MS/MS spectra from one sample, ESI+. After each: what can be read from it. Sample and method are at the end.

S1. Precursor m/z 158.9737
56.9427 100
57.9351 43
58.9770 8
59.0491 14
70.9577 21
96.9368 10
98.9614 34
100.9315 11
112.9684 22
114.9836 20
Likely inorganic or metal-containing ion. Confidence 0.80.

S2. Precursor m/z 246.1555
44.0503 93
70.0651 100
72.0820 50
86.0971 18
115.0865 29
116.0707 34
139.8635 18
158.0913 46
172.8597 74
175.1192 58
Ion formula probably C9H20N5O3+. Likely class: Carboxylic acids and derivatives. Confidence 0.54.
Annotated peaks: 44.0503 C2H6N+; 70.0651 C4H8N+; 86.0971 C5H12N+; 115.0865 C5H11N2O+; 116.0707 C5H10NO2+; 158.0913 C6H12N3O2+ (loss of C3H8N2O); 175.1192 C6H15N4O2+ (loss of C3H5NO)
Candidates for C9H19N5O3 [M+H]+, with the chance of each: alanylarginine, CC(N)C(=O)NC(CCCN=C(N)N)C(=O)O 0.32; Arginylalanine, CC(NC(=O)C(N)CCCNC(=N)N)C(=O)O 0.06; not listed 0.62

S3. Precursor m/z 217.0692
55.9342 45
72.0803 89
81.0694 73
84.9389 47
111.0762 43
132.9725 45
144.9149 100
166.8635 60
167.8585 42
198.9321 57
Low-mass fragments fit 81.0694 C6H9+.

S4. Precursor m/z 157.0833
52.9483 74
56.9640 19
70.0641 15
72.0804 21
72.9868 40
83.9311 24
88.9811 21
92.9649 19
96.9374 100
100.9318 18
Unassigned.

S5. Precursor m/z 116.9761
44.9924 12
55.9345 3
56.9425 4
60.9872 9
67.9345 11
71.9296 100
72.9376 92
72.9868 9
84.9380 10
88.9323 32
Likely inorganic or metal-containing ion. Confidence 0.80.

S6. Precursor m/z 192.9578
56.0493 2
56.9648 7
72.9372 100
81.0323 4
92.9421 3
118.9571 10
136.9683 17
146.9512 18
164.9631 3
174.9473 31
Likely inorganic or metal-containing ion. Confidence 0.80.

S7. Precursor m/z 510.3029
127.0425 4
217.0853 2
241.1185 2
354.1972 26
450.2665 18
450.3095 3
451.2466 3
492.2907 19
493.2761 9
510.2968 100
Mass differences fit NH3 to 493.2761, H2O to 492.2907.

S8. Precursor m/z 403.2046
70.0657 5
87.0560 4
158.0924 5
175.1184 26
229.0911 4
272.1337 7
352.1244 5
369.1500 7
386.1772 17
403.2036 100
Tentatively Asn-Asn-Arg, NC(=O)CC(N)C(=O)NC(CC(N)=O)C(=O)NC(CCCN=C(N)N)C(=O)O or a related isomer (C14H26N8O6, [M+H]+). Likely class: Polypeptides. Confidence 0.59.
Annotated peaks: 70.0657 C4H8N+; 87.0560 C3H7N2O+; 158.0924 C6H12N3O2+; 175.1184 C6H15N4O2+; 386.1772 C14H24N7O6+ (loss of NH3); 403.2036 C14H27N8O6+ (precursor)
Candidates for C14H26N8O6 [M+H]+, with the chance of each: Asn-Asn-Arg, NC(=O)CC(N)C(=O)NC(CC(N)=O)C(=O)NC(CCCN=C(N)N)C(=O)O 0.59; not listed 0.41

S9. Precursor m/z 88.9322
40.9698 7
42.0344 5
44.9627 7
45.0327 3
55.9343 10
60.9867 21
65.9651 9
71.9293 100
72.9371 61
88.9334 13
Likely inorganic or metal-containing ion. Confidence 0.80.

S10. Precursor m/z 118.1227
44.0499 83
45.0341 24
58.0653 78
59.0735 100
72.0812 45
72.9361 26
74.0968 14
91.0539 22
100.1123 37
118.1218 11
Likely N,N-Diethylethanolamine, CCN(CC)CCO (C6H15NO, [M+H]+). Likely class: Organonitrogen compounds. Confidence 0.78.
Annotated peaks: 44.0499 C2H6N+ (loss of C4H10O); 45.0341 C2H5O+ (loss of C4H11N); 58.0653 C3H8N+ (loss of C3H8O); 72.0812 C4H10N+ (loss of C2H6O); 74.0968 C4H12N+ (loss of C2H4O); 100.1123 C6H14N+ (loss of H2O); 118.1218 C6H16NO+ (precursor)
Candidates for C6H15NO [M+H]+, with the chance of each: N,N-Diethylethanolamine, CCN(CC)CCO 0.78; not listed 0.22

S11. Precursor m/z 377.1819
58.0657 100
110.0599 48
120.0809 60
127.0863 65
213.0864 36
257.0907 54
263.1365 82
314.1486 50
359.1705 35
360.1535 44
Ion C18H25N4O5+, likely [M+H]+ of C18H24N4O5; structure open. Confidence 0.85.
Annotated peaks: 58.0657 C3H8N+; 110.0599 C6H8NO+; 120.0809 C8H10N+; 127.0863 C6H11N2O+; 213.0864 C9H13N2O4+; 257.0907 C14H13N2O3+; 314.1486 C17H20N3O3+ (loss of CH5NO2); 359.1705 C18H23N4O4+ (loss of H2O); 360.1535 C18H22N3O5+ (loss of NH3)

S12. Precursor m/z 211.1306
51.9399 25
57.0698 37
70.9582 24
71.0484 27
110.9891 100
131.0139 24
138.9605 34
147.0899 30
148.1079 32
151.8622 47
Low-mass fragments fit 148.1079 C5H14N3O2+, 57.0698 C4H9+.

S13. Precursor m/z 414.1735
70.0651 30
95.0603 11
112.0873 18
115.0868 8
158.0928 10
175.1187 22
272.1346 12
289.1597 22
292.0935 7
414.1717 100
Ion formula probably C15H24N7O7+. Confidence 0.54.
Annotated peaks: 70.0651 C4H8N+; 95.0603 C5H7N2+; 112.0873 C5H10N3+; 115.0868 C5H11N2O+; 158.0928 C6H12N3O2+; 175.1187 C6H15N4O2+; 272.1346 C10H18N5O4+; 414.1717 C15H24N7O7+ (precursor)

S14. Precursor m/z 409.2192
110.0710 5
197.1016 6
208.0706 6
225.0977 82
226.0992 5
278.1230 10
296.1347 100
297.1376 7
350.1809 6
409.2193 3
Ion formula probably C18H29N6O5+. Confidence 0.54.
Annotated peaks: 110.0710 C5H8N3+; 208.0706 C9H10N3O3+; 225.0977 C9H13N4O3+; 278.1230 C12H16N5O3+; 296.1347 C12H18N5O4+; 350.1809 C16H24N5O4+ (loss of C2H5NO); 409.2193 C18H29N6O5+ (precursor)

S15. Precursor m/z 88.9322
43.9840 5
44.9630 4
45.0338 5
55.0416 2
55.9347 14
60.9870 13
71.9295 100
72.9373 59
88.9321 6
Likely inorganic or metal-containing ion. Confidence 0.80.

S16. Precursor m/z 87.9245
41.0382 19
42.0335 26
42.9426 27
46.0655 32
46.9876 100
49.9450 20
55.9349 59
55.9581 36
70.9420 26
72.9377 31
Likely inorganic or metal-containing ion. Confidence 0.80.

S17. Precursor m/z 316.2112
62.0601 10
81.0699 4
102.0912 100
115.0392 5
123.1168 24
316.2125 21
Ion C16H30NO5+, likely [M+H]+ of C16H29NO5; structure open. Likely class: Fatty Acyls. Confidence 0.89.
Annotated peaks: 62.0601 C2H8NO+; 102.0912 C5H12NO+; 115.0392 C5H7O3+; 123.1168 C9H15+; 316.2125 C16H30NO5+ (precursor)
Candidates for C16H29NO5 [M+H]+, with the chance of each: COC(=O)CCC(=O)OCCN1C(C)(C)CC(O)CC1(C)C 0.11; CC1(C)CC(OC(=O)CCCC(=O)O)CC(C)(C)N1CCO (in silico) 0.03; COC(=O)CCC(=O)OC1CC(C)(C)N(CCO)C(C)(C)C1 (in silico) 0.03; not listed 0.83

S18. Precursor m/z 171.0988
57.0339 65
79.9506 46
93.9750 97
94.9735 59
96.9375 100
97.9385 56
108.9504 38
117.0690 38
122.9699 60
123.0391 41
Unknown.

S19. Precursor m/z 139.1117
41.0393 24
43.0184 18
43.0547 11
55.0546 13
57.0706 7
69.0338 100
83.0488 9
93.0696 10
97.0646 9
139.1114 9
[M+H]+ of C9H14O; best candidate, uncertain: Isophorone, CC1=CC(=O)CC(C)(C)C1. Confidence 0.62.
Annotated peaks: 41.0393 C3H5+ (loss of C6H10O); 43.0184 C2H3O+ (loss of C7H12); 43.0547 C3H7+ (loss of C6H8O); 55.0546 C4H7+ (loss of C5H8O); 57.0706 C4H9+ (loss of C5H6O); 69.0338 C4H5O+ (loss of C5H10); 83.0488 C5H7O+ (loss of C4H8); 93.0696 C7H9+ (loss of C2H6O); 97.0646 C6H9O+ (loss of C3H6); 139.1114 C9H15O+ (precursor)
Candidates for C9H14O [M+H]+, with the chance of each: Isophorone, CC1=CC(=O)CC(C)(C)C1 0.62; 4-ethyl-3,4-dimethylcyclopent-2-en-1-one, CCC1(C)CC(=O)C=C1C 0.08; 2-ethylidene-4,4-dimethylcyclopentan-1-one, CC=C1CC(C)(C)CC1=O 0.05; 5-ethyl-3-methylcyclohex-2-en-1-one, CCC1CC(=O)C=C(C)C1 0.04; 3,6-dimethylcyclohept-2-en-1-one, CC1=CC(=O)CC(C)CC1 0.04; not listed 0.17

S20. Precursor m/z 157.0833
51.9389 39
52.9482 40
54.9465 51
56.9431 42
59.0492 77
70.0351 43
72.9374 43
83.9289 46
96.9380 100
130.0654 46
Low-mass fragments fit 59.0492 C3H7O+.

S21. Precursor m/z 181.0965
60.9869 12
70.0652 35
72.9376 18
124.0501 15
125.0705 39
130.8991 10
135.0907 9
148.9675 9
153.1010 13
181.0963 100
Ion formula probably C9H13N2O2+.

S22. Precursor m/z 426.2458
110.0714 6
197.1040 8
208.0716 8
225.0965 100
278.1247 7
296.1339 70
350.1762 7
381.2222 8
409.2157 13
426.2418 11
Ion formula probably C18H32N7O5+. Confidence 0.51.
Annotated peaks: 110.0714 C5H8N3+; 208.0716 C9H10N3O3+; 225.0965 C7H11N7O2+•; 278.1247 C12H16N5O3+; 296.1339 C12H18N5O4+; 381.2222 C17H29N6O4+ (loss of CH3NO); 426.2418 C18H32N7O5+ (precursor)

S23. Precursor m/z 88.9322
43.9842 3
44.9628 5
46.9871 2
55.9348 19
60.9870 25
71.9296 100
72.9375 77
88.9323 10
Likely inorganic or metal-containing ion. Confidence 0.80.

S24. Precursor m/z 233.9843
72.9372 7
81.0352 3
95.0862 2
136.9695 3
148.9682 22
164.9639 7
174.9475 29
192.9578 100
Likely inorganic or metal-containing ion. Confidence 0.80.

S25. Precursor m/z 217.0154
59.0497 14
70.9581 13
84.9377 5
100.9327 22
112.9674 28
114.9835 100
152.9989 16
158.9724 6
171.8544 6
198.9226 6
Likely inorganic or metal-containing ion. Confidence 0.80.

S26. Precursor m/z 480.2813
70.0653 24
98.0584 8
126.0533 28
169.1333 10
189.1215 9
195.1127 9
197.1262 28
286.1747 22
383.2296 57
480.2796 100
Ion C23H38N5O6+, likely [M+H]+ of C23H37N5O6; structure open. Confidence 0.88.
Annotated peaks: 70.0653 C4H8N+; 126.0533 C4H6N4O+•; 169.1333 C9H17N2O+; 195.1127 C10H15N2O2+; 197.1262 C8H15N5O+•; 286.1747 C13H24N3O4+; 480.2796 C23H38N5O6+ (precursor)
Candidates for C23H37N5O6 [M+H]+, with the chance of each: CC(NC(=O)C(NC(=O)C1CCCN1C(=O)C1CCCN1C(=O)C1CCCN1)C(C)C)C(=O)O (in silico) 0.16; not listed 0.84

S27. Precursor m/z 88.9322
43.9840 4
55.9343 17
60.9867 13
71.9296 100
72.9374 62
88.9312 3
Likely inorganic or metal-containing ion. Confidence 0.80.

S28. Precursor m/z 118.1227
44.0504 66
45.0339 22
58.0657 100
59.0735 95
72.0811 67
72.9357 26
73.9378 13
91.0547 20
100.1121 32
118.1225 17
[M+H]+ of C6H15NO; best candidate, uncertain: N,N-Diethylethanolamine, CCN(CC)CCO. The call may need more than this one scan. Confidence 0.55.
Annotated peaks: 45.0339 C2H5O+ (loss of C4H11N); 58.0657 C3H8N+ (loss of C3H8O); 72.0811 C4H10N+ (loss of C2H6O); 100.1121 C6H14N+ (loss of H2O); 118.1225 C6H16NO+ (precursor)
Candidates for C6H15NO [M+H]+, with the chance of each: N,N-Diethylethanolamine, CCN(CC)CCO 0.55; not listed 0.45

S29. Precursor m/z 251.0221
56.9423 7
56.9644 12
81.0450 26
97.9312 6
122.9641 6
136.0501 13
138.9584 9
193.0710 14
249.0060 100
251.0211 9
Likely iron adduct ion: FeC7H15O6+. Confidence 0.65.

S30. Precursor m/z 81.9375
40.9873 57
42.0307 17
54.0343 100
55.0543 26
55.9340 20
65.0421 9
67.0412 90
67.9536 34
Not annotated.

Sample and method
Source: Homo sapiens
MS platform: 6545 Q-TOF LC/MS
Study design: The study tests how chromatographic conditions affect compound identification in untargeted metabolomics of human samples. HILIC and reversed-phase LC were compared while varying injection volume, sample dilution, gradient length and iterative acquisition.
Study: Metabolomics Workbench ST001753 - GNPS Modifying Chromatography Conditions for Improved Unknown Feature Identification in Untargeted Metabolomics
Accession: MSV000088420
